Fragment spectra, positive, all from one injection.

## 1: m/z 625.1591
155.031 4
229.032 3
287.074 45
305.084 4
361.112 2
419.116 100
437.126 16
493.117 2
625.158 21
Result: Ion C22H34NaO19+, likely [M+Na]+ of C22H34O19; structure open. Class: Organooxygen compounds. Estimated probability 0.82. Retention time: 1.2 min.
Annotated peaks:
- 155.031 C5H8NaO4+
- 287.074 C10H16NaO8+
- 305.084 C10H18NaO9+
- 419.116 C15H24NaO12+
- 437.126 C15H26NaO13+
- 625.158 C22H34NaO19+ precursor
Ranked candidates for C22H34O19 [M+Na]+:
- Ribocitrin, O=C(O)CCC(CC(=O)O)(OC1OC(CO)C(OC2OC(CO)C(O)C2OC2OC(CO)C(O)C2O)C1O)C(=O)O (46%)
- O=C(O)CCC(CC(=O)O)(OC1OC(CO)C(OC2OC(CO)C(O)C2O)C1OC1OC(CO)C(O)C1O)C(=O)O (18%)
- something else (36%)

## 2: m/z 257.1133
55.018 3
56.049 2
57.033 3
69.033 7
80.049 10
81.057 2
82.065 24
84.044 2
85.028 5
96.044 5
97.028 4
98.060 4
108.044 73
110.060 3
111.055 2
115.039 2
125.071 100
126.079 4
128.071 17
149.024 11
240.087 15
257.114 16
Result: Tentatively 1-(beta-Ribofuranosyl)-1,4-dihydronicotinamide, NC(=O)C1=CN(C2OC(CO)C(O)C2O)C=CC1 (C11H16N2O5, [M+H]+). Estimated probability 0.52. Retention time: 1.2 min.
Annotated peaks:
- 69.033 C4H5O+
- 80.049 C5H6N+
- 82.065 C5H8N+
- 85.028 C4H5O2+
- 96.044 C5H6NO+
- 97.028 C5H5O2+
- 108.044 C6H6NO+
- 125.071 C6H9N2O+
- 128.071 C6H10NO2+
- 149.024 C8H5O3+
- 240.087 C11H14NO5+ loss of NH3
- 257.114 C11H17N2O5+ precursor
Ranked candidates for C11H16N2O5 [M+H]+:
- 1-(beta-Ribofuranosyl)-1,4-dihydronicotinamide, NC(=O)C1=CN(C2OC(CO)C(O)C2O)C=CC1 (52%)
- something else (48%)

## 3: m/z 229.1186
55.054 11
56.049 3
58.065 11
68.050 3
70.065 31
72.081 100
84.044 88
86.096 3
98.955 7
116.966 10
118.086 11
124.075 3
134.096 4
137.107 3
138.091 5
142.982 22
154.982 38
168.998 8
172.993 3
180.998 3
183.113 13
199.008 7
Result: Ion C10H17N2O4+, likely [M+H]+ of C10H16N2O4; structure open. Class: Carboxylic acids and derivatives. Estimated probability 0.82. Retention time: 1.3 min.
Annotated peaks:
- 55.054 C4H7+
- 58.065 C3H8N+
- 70.065 C4H8N+
- 72.081 C4H10N+
- 84.044 C4H6NO+
- 118.086 C5H12NO2+
- 138.091 C8H12NO+ loss of C2H5NO3
- 183.113 C9H15N2O2+ loss of CH2O2

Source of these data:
Source: Amycolatopsis japonicum
Instrument: Orbitrap ID-X
Preparation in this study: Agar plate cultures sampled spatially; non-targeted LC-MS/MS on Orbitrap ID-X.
Setting: agar plate
Genotype: EDDS gene deletion mutant
Data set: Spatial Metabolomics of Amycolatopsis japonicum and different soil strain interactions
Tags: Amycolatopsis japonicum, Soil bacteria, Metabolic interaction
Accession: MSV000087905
